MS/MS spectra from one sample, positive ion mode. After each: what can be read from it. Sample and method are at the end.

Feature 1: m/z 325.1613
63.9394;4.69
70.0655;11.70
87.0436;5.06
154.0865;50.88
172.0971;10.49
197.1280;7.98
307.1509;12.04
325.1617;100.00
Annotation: Precursor loses H2O to 307.1509. Tentative formulas, best first: C12H25N2O8+ 0.83. If right, neutral C12H24N2O8, [M+H]+. If C12H25N2O8+: fragment formulas: 307.1509 C12H23N2O7+, 197.1280 C10H17N2O2+, 172.0971 C8H14NO3+, 154.0865 C8H12NO2+, 87.0436 C4H7O2+, 70.0655 C4H8N+. RT 2.4 min.

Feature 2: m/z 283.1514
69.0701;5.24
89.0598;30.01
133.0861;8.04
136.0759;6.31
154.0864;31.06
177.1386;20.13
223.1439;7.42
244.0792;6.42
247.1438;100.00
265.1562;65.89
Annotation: Fragments with one fitting formula: 136.0759 C8H10NO+, 133.0861 C6H13O3+, 89.0598 C4H9O2+, 69.0701 C5H9+. Commonly read as 89.0598 (polyethylene glycol unit), though other structures fit. RT 2.4 min.

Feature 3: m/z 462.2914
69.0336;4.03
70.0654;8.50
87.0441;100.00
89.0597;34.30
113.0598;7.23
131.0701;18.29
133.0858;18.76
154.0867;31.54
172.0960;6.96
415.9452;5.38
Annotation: Best ion formula, uncertain: C19H44NO11+. RT 2.7 min.
Peak assignments: 69.0336: C4H5O+ | 87.0441: C4H7O2+ | 89.0597: C4H9O2+ | 113.0598: C6H9O2+ | 131.0701: C6H11O3+ | 133.0858: C6H13O3+ | 154.0867: C8H12NO2+ | 172.0960: C8H14NO3+

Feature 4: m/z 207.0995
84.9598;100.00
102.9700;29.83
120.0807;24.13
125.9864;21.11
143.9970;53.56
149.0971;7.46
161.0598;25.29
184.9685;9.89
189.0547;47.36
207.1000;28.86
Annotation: No annotation. RT 2.6 min.

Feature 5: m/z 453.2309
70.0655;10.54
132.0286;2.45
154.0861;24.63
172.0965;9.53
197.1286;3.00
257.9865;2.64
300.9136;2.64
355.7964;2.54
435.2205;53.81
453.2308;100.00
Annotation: Precursor loses H2O to 435.2205. Fragments with one fitting formula: 70.0655 C4H8N+. Commonly read as 70.0655 (proline immonium), though other structures fit. RT 2.5 min.

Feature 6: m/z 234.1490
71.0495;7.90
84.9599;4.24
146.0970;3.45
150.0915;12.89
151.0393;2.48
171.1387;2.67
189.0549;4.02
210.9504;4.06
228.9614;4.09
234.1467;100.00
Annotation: Fragments with one fitting formula: 171.1387 C10H19O2+, 150.0915 C9H12NO+, 146.0970 C10H12N+, 71.0495 C4H7O+. RT 2.4 min.

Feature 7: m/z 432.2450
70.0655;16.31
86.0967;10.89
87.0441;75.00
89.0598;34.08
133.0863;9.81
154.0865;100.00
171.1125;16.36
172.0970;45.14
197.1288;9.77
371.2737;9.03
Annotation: Fragments with one fitting formula: 172.0970 C8H14NO3+, 154.0865 C8H12NO2+, 133.0863 C6H13O3+, 89.0598 C4H9O2+, 87.0441 C4H7O2+, 86.0967 C5H12N+, 70.0655 C4H8N+. Commonly read as 89.0598 (polyethylene glycol unit), 70.0655 (proline immonium), though other structures fit. RT 2.4 min.

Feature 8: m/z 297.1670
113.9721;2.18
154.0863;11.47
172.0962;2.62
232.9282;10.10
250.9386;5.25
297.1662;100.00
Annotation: Best ion formula, uncertain: C14H26NaO5+. Another ion of the same compound would help confirm this. RT 2.5 min.

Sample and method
Source: Homo sapiens
MS platform: Q Exactive
Preparation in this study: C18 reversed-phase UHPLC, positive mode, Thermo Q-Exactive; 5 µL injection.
This injection: method: C18 reversed-phase, positive mode, Q Exactive; time: 10:00
Project: SEED - - part 1 Jan 2018
Keywords: SEED, Human
